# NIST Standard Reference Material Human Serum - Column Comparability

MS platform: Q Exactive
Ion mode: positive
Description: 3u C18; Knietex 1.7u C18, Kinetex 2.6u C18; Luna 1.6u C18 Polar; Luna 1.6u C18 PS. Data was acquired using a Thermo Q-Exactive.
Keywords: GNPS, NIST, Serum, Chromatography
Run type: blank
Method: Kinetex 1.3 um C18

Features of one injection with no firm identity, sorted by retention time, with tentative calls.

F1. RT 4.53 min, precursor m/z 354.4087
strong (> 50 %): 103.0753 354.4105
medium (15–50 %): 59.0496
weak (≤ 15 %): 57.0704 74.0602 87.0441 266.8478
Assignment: Low-mass fragments fit 103.0753 C5H11O2+, 87.0441 C4H7O2+, 74.0602 C3H8NO+, 59.0496 C3H7O+.

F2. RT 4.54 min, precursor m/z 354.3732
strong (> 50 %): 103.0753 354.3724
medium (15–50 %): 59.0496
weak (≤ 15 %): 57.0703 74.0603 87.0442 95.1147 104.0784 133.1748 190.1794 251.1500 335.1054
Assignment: Low-mass fragments fit 103.0753 C5H11O2+, 87.0442 C4H7O2+, 74.0603 C3H8NO+, 59.0496 C3H7O+.

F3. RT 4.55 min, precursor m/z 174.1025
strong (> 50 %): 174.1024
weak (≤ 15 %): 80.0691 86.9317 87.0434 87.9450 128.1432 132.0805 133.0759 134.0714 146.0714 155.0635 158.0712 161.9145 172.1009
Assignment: Best ion formula, uncertain: C10H12N3+.
